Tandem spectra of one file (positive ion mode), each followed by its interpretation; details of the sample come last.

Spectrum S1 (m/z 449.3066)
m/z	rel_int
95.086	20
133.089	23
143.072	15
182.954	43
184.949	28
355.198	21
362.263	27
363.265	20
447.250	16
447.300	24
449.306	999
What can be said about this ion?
The ion is C28H42NaO3+. This ion alone may not settle the call. It comes off at 486 s.

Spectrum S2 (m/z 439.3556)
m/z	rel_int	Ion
81.070	39	C6H9+
95.086	47	C7H11+
121.099	54
123.116	50	C9H15+
135.117	37	C10H15+
137.133	31	C10H17+
147.117	30	C11H15+
149.097	43	C10H13O+
149.133	51	C11H17+
161.131	27	C12H17+
163.113	35	C11H15O+
175.146	31
191.179	31	C14H23+
193.156	33
205.158	26	C14H21O+
233.153	86	C15H21O2+
233.190	47	C16H25O+
269.226	23	C20H29+
287.244	48
301.218	35	C20H29O2+
421.347	44	C30H45O+ loss of H2O
439.358	999	C30H47O2+ (precursor)
Annotation?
Best ion formula, uncertain: C30H47O2+. Class: Prenol lipids. It comes off at 546 s.

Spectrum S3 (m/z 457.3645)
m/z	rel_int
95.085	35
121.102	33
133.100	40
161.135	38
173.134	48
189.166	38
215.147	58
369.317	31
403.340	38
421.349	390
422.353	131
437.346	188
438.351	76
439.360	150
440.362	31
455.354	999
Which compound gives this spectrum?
Best ion formula, uncertain: C30H47O3+. What was isolated is the M+2 isotope of that ion. It comes off at 484 s.

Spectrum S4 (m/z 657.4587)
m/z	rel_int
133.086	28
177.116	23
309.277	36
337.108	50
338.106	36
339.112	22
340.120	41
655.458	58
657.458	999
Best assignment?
The ion is C34H66NaO10+. This ion alone may not settle the call. It comes off at 510 s.

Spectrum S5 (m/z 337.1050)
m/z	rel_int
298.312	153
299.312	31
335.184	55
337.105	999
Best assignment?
Best ion formula, uncertain: C18H18NaO5+. A better scan would help confirm this. It comes off at 545 s.

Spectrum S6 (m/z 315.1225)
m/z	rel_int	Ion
105.033	325	C7H5O+
149.060	999	C9H9O2+
150.064	102
313.328	30
Annotation?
[M+H]+ of C18H18O5; probably Diethylene glycol dibenzoate, O=C(OCCOCCOC(=O)c1ccccc1)c1ccccc1 or a near isomer. It comes off at 551 s.
Chance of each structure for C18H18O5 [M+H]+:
Diethylene glycol dibenzoate, O=C(OCCOCCOC(=O)c1ccccc1)c1ccccc1 (42%)
none of these (58%)

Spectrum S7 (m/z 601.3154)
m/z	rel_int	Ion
177.030	27
179.070	122
215.046	12
259.036	147
260.040	19
315.099	383
316.102	44
369.108	14
415.116	14
427.190	17	C19H33NaO7P+
443.184	33	C19H33NaO8P+
445.199	17
471.178	95	C20H33NaO9P+
472.180	19
499.248	105
500.250	21
501.261	45
527.242	150	C24H41NaO9P+ loss of C4H10O
528.246	33
545.254	151	C24H43NaO10P+ loss of C4H8
546.255	41
601.316	999	C28H51NaO10P+ (precursor)
Identity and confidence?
Ion C28H51NaO10P+, likely [M+Na]+ of C28H51O10P; structure open. A better scan would help confirm this. It comes off at 495 s.

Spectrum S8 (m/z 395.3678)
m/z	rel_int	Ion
81.070	242	C6H9+
95.086	265	C7H11+
105.070	217	C8H9+
107.085	215	C8H11+
109.101	224	C8H13+
117.070	170	C9H9+
119.086	155	C9H11+
121.101	152	C9H13+
123.117	122	C9H15+
131.086	293	C10H11+
133.101	385	C10H13+
135.116	146	C10H15+
145.101	922	C11H13+
147.117	446	C11H15+
157.102	221	C12H13+
159.117	999	C12H15+
161.132	188	C12H17+
173.132	233	C13H17+
185.131	165
199.149	208	C15H19+
213.163	158	C16H21+
395.368	696	C29H47+ (precursor)
Which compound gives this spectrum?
Best ion formula, uncertain: C29H47+. Class: Steroids and steroid derivatives. It comes off at 553 s.
Chance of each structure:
Ikshusterol, CCC(CCC(C)C1CCC2C3C(O)C=C4CC(O)CCC4(C)C3CCC12C)C(C)C as [M+H-2H2O]+ (19%)
Stigmast-4-ene-3,6-diol, CCC(CCC(C)C1CCC2C3CC(O)C4=CC(O)CCC4(C)C3CCC12C)C(C)C as [M+H-2H2O]+ (4%)
CCC(CCC(C)C1CCC2C3C=CC4=CC=CCC4(C)C3CCC12C)C(C)C as [M+H]+ (4%)
none of these (73%)

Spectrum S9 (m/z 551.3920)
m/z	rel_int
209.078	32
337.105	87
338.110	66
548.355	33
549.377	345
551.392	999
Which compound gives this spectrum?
Best ion formula, uncertain: C30H56NaO7+. A better scan would help confirm this. It comes off at 548 s.

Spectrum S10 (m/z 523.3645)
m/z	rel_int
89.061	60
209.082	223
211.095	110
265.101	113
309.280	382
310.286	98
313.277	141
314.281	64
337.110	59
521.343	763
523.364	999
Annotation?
Best ion formula, uncertain: C28H52NaO7+. It comes off at 513 s.

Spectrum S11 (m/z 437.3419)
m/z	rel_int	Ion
81.069	26	C6H9+
95.085	54	C7H11+
109.102	25	C8H13+
121.100	34	C9H13+
123.116	31	C9H15+
135.117	46	C10H15+
137.133	40	C10H17+
149.097	67	C10H13O+
149.132	25	C11H17+
163.114	26	C11H15O+
175.150	25	C13H19+
177.163	33	C13H21+
187.147	23	C14H19+
189.164	32	C14H21+
191.178	30
233.190	36	C16H25O+
235.169	29	C15H23O2+
247.210	22
287.237	132	C20H31O+
419.328	63	C30H43O+ loss of H2O
423.363	62
437.342	999	C30H45O2+ (precursor)
Best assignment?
Best ion formula, uncertain: C30H45O2+. It comes off at 534 s.

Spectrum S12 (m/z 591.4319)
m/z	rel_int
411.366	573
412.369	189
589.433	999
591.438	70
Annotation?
Best ion formula, uncertain: C35H59O7+. A better scan would help confirm this. It comes off at 484 s.

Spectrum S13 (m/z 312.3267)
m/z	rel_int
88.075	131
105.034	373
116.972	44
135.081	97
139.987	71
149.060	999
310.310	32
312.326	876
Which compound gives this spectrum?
The ion is C20H42NO+. A better scan would help confirm this. It comes off at 535 s.

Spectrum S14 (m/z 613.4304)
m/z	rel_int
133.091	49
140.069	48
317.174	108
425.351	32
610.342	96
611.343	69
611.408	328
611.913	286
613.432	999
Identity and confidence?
The ion is C32H62NaO9+. This ion alone may not settle the call. It comes off at 512 s.

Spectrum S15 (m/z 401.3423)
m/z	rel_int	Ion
93.069	54	C7H9+
95.086	178	C7H11+
107.084	85
109.102	82	C8H13+
133.101	49	C10H13+
137.131	51	C10H17+
145.102	68	C11H13+
147.117	58	C11H15+
157.102	100	C12H13+
159.117	113	C12H15+
161.096	54	C11H13O+
163.111	81	C11H15O+
171.116	54	C13H15+
173.133	77	C13H17+
175.113	172	C12H15O+
187.147	49
199.146	58
365.322	159	C27H41+ loss of 2 H2O
383.330	215	C27H43O+ loss of H2O
384.335	89
399.308	212
401.343	999	C27H45O2+ (precursor)
Identity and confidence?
Tentatively 7-Oxocholesterol, CC(C)CCCC(C)C1CCC2C3C(=O)C=C4CC(O)CCC4(C)C3CCC12C (C27H44O2, [M+H]+). Class: Steroids and steroid derivatives. A better scan would help confirm this. It comes off at 536 s.
Chance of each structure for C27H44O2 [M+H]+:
7-Oxocholesterol, CC(C)CCCC(C)C1CCC2C3C(=O)C=C4CC(O)CCC4(C)C3CCC12C (52%)
CC(C)CCCC(C)C1CCC2C3C(=O)C=C4CCCC(O)C4(C)C3CCC12C (8%)
CC(C)CCCC(C)C1CCC2C3CCC45OC4C(=O)CCC5(C)C3CCC12C (7%)
Colestolone, CC(C)CCCC(C)C1CC(=O)C2=C3CCC4CC(O)CCC4(C)C3CCC21C (3%)
none of these (30%)

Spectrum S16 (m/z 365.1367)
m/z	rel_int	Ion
243.099	74	C13H16NaO3+
244.104	22
365.137	999	C20H22NaO5+ (precursor)
Best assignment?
Best ion formula, uncertain: C20H22NaO5+. A better scan would help confirm this. It comes off at 539 s.
Chance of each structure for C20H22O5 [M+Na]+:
2-(2-benzoyloxypropoxy)propyl benzoate, CC(COC(=O)c1ccccc1)OCC(C)OC(=O)c1ccccc1 (22%)
3-(3-benzoyloxypropoxy)propyl benzoate, O=C(OCCCOCCCOC(=O)c1ccccc1)c1ccccc1 (12%)
[2,2-bis(hydroxymethyl)-5-oxo-5-phenylpentyl] benzoate, O=C(CCC(CO)(CO)COC(=O)c1ccccc1)c1ccccc1 (8%)
none of these (58%)

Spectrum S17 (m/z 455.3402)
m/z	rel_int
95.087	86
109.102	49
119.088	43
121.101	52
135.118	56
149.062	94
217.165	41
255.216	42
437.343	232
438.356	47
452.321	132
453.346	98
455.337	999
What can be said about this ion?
By mass alone: 135.118 C10H15+, 109.102 C8H13+, 95.087 C7H11+. Formula: undetermined. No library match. It comes off at 507 s.

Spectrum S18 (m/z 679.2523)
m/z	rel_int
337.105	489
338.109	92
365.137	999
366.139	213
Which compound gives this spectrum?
Tentative formulas, best first: C40H39O10+ 0.17. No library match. It comes off at 539 s.

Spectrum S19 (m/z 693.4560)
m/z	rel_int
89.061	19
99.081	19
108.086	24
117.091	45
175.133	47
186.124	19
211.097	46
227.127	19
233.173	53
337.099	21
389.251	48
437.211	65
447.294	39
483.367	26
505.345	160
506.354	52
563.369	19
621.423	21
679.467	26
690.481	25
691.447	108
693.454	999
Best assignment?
The ion is C37H66NaO10+. A better scan would help confirm this. It comes off at 543 s.

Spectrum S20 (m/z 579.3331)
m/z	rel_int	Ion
152.996	61	C3H6O5P+
162.980	60	C4H4O5P+
180.991	451	C4H6O6P+
181.995	31
191.011	43	C6H8O5P+
199.002	104
216.991	76	C7H6O6P+
219.007	110
235.002	297
237.054	104
244.986	193	C8H6O7P+
262.997	999
264.002	89
281.007	39
291.064	33
293.116	42
309.282	41	C20H37O2+
319.061	148
337.074	41
375.123	54
393.133	48	C16H26O9P+
449.199	77	C20H34O9P+
What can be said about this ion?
Ion C28H52O10P+, likely [M+H]+ of C28H51O10P; structure open. A better scan would help confirm this. It comes off at 494 s.
Chance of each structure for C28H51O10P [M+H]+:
CCCCOC(=O)CC(C(=O)OCCCC)P(=O)(OCCCC)C(CC(=O)OCCCC)C(=O)OCCCC (in silico) (13%)
none of these (87%)

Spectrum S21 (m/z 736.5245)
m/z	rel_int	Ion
136.077	44	C8H10NO+
137.061	54	C8H9O2+
142.086	41	C7H12NO2+
154.087	197	C8H12NO2+
172.098	158	C8H14NO3+
184.075	80	C12H10NO+
190.110	96	C8H16NO4+
208.119	32
337.113	35
384.386	57	C24H50NO2+
520.442	31
538.449	195	C32H60NO5+
539.451	53
556.462	999	C32H62NO6+
557.465	352
558.468	77
574.470	178	C32H64NO7+
575.475	90	C36H63O5+
733.460	30
Identity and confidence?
Ion C38H74NO12+, likely [M+H]+ of C38H73NO12; structure open. It comes off at 497 s.
Chance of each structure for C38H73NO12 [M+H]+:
CCCCCCCCCCCCCCCCCCCCCCC(O)C(=O)NC(COC1OC(CO)C(O)C(O)C1O)C(O)C(O)CCCC(=O)O (in silico) (13%)
none of these (87%)

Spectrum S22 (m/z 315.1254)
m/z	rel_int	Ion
105.034	282	C7H5O+
149.061	999	C9H9O2+
150.064	111
Identity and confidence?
[M+H]+ of C18H18O5; probably Diethylene glycol dibenzoate, O=C(OCCOCCOC(=O)c1ccccc1)c1ccccc1 or a near isomer. It comes off at 483 s.
Chance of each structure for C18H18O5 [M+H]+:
Diethylene glycol dibenzoate, O=C(OCCOCCOC(=O)c1ccccc1)c1ccccc1 (45%)
none of these (55%)

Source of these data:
Sample origin: Homo sapiens
MS platform: maXis
Preparation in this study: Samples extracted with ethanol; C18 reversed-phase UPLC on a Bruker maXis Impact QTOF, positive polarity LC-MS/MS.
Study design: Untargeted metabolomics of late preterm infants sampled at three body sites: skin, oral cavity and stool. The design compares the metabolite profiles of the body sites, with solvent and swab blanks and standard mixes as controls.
Method: C18 RP-UPLC maXis Impact positive mode
Material: feces
Clinical group: healthy late preterm infant
Tags: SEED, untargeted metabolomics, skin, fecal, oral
